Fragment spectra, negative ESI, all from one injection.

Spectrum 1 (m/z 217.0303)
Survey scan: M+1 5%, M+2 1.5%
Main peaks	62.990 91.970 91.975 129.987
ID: Likely inorganic or metal-containing ion. Estimated probability 0.65. Retention 8.6 min. Collision energy 53.

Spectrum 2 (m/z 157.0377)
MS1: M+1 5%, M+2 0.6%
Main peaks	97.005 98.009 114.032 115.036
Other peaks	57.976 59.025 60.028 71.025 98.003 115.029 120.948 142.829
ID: Ion C4H5N4O3-, likely [M-H]- of C4H6N4O3; structure open. Some main peaks are unassigned, so the spectrum may be mixed. Retention 8.6 min. Collision energy 53.

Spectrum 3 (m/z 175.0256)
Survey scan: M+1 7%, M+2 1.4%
Main peaks	87.010 [C3H3O3- loss of C3H4O3]
Other peaks	55.633 58.274 62.560 69.035 [C4H5O- loss of C2H2O5] 90.383
ID: Best ion formula, uncertain: C6H7O6-. Estimated probability 0.86. Retention 8.7 min. Collision energy 53.

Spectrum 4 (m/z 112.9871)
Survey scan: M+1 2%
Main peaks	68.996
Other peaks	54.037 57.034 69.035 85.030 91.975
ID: Not annotated. Retention 8.7 min. Collision energy 53.

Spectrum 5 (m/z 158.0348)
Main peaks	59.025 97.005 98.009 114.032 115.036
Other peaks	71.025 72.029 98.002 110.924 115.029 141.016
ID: Unassigned. The spectrum may be mixed. Retention 8.7 min. Collision energy 53.

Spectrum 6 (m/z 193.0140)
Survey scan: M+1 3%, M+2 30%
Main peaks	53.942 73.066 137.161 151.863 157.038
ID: Best ion formula, uncertain: C9H5O5-. Some main peaks are unassigned, so the spectrum may be mixed. Retention 8.7 min. Collision energy 53.

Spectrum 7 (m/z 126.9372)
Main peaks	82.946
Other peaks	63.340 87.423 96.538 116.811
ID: Likely inorganic or metal-containing ion. This scan alone may not settle the call. Estimated probability 0.78. Retention 8.7 min. Collision energy 53.

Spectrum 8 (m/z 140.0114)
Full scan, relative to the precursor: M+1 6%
Main peaks	97.005 [CH6O3P- loss of HNCO]
Other peaks	68.529 72.412 95.479 135.765
ID: Best ion formula, uncertain: C2H7NO4P-. This scan alone may not settle the call. Estimated probability 0.75. Retention 8.7 min. Collision energy 53.
Structure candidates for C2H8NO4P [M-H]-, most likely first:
- Ethanolamine phosphate, NCCOP(=O)(O)O (25%)
- (1-amino-1-hydroxyethyl)phosphonic acid, CC(N)(O)P(=O)(O)O (3%)
- other (72%)

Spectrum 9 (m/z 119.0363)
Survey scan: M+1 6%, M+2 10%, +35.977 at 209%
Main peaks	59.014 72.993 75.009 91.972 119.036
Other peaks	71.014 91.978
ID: Best ion formula, uncertain: C5H3N4-. Another ion of the same compound would help confirm this. Some main peaks are unassigned, so the spectrum may be mixed. Retention 8.7 min. Collision energy 53.

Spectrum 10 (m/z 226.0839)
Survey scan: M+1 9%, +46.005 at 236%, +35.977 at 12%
Main peaks	66.035 [C4H4N- loss of C5H8N2O4] 93.047 [C5H5N2- loss of C4H7NO4]
Other peaks	50.003 [C3N- loss of C6H12N2O4] 65.014 [C3HN2- loss of C6H11NO4] 67.030 94.031 135.058 136.053 183.078 226.084 [C9H12N3O4- precursor]
ID: [M-H]- of C9H13N3O4, probably Deoxycytidine, N=c1ccn(C2CC(O)C(CO)O2)c(O)n1. Class: Pyrimidine nucleosides. Estimated probability 0.89. Retention 8.7 min. Collision energy 53.
Structure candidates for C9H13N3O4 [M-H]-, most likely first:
- Deoxycytidine, N=c1ccn(C2CC(O)C(CO)O2)c(O)n1 (89%)
- other (11%)

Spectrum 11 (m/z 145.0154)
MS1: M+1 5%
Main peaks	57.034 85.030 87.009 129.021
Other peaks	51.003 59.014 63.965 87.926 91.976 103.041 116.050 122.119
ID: No confident match or formula. Retention 8.7 min. Collision energy 53.

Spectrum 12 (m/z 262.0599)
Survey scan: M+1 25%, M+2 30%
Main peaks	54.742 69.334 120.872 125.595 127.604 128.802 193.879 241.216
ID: Composition C9H13ClN3O4-; not identified further. Another ion of the same compound would help confirm this. Some main peaks are unassigned, so the spectrum may be mixed. Retention 8.7 min. Collision energy 53.

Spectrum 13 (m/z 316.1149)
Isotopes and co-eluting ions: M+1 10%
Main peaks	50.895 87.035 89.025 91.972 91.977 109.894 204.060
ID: Best ion formula, uncertain: C12H18N3O7-. Another ion of the same compound would help confirm this. Some main peaks are unassigned, so the spectrum may be mixed. Retention 8.8 min. Collision energy 53.

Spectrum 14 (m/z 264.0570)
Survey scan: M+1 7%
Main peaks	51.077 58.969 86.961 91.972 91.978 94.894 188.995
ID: Likely inorganic or metal-containing ion. Estimated probability 0.65. Retention 8.8 min. Collision energy 53.

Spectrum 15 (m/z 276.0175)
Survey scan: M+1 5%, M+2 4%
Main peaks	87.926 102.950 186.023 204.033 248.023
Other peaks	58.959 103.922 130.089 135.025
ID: Reads as iron adduct ion (FeC8H14NO6-). Estimated probability 0.50. Retention 8.8 min. Collision energy 53.

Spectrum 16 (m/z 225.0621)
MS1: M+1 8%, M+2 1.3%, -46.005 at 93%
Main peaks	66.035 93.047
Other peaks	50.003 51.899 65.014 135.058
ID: Ranked ion formulas (unconfirmed): C8H9N4O4- 0.30. Retention 8.8 min. Collision energy 53.

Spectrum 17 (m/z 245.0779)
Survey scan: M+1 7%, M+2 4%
Main peaks	84.010 [C3H2NO2- loss of C6H11NO4] 95.026 [C4H3N2O- loss of C5H10O5] 125.037 [C5H5N2O2- loss of C4H8O4] 128.859 155.048 [C6H7N2O3- loss of C3H6O3] 245.077 [C9H13N2O6- precursor]
Other peaks	78.895
ID: [M-H]- of C9H14N2O6, probably 5,6-Dihydrouridine, O=C1CCN(C2OC(CO)C(O)C2O)C(=O)N1. This scan alone may not settle the call. Estimated probability 0.73. Retention 8.8 min. Collision energy 53.
Structure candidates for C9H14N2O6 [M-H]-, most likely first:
- 5,6-Dihydrouridine, O=C1CCN(C2OC(CO)C(O)C2O)C(=O)N1 (73%)
- other (27%)

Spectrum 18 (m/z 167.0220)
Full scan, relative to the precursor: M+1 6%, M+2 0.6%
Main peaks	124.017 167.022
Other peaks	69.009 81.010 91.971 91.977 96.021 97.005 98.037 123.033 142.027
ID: Losses from the precursor: HNCO to 124.017. Retention 8.9 min. Collision energy 53.

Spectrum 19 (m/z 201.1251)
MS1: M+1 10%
Main peaks	88.041 [C3H6NO2- loss of C6H11NO] 201.125 [C9H17N2O3- precursor]
Other peaks	75.934 84.917 91.976 157.136 [C8H17N2O- loss of CO2]
ID: Ion C9H17N2O3-, likely [M-H]- of C9H18N2O3; structure open. Class: Carboxylic acids and derivatives. Estimated probability 0.87. Retention 8.9 min. Collision energy 53.
Structure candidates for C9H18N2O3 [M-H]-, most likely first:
- Leu-ala, CC(C)CC(N)C(=O)NC(C)C(=O)O (11%)
- other (89%)

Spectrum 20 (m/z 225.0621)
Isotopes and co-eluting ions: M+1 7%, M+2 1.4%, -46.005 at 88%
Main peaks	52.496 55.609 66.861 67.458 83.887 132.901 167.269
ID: Best ion formula, uncertain: C8H9N4O4-. Another ion of the same compound would help confirm this. Some main peaks are unassigned, so the spectrum may be mixed. Retention 8.9 min. Collision energy 53.

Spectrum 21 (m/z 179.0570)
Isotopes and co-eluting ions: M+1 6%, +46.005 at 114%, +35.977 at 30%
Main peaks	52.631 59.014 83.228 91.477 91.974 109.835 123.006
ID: Best ion formula, uncertain: C7H7N4O2-. This scan alone may not settle the call. Some main peaks are unassigned, so the spectrum may be mixed. Retention 8.9 min. Collision energy 53.

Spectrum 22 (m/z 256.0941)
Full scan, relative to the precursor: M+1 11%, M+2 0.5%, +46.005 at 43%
Main peaks	81.046 [C4H5N2- loss of C6H9NO5] 95.062 [C5H7N2- loss of C5H7NO5] 123.058 124.053 [C5H6N3O- loss of C5H8O4] 256.094 [C10H14N3O5- precursor]
Other peaks	79.031 [C4H3N2- loss of C6H11NO5] 108.034 [C5H4N2O-•] 166.063 [C7H8N3O2- loss of C3H6O3] 249.885 250.754
ID: [M-H]- of C10H15N3O5; best candidate, uncertain: 5-Methylcytidine, Cc1cn(C2OC(CO)C(O)C2O)c(=O)nc1N. Estimated probability 0.67. Retention 8.9 min. Collision energy 53.
Structure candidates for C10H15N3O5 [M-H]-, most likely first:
- 5-Methylcytidine, Cc1cn(C2OC(CO)C(O)C2O)c(=O)nc1N (67%)
- Cc1cn(C2OCC(O)C(O)C2O)c(=O)nc1N (5%)
- other (28%)

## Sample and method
Source: Rattus norvegicus
Acquired on: Thermo Q Exactive Orbitrap
Sample: health: control (group housed); time: 3 weeks treatment; material: serum; treatment: vehicle (saline); group: Control; chromatography: HILIC; SeQuant ZIC-HILIC (150 x 2.1mm,5um)
Title: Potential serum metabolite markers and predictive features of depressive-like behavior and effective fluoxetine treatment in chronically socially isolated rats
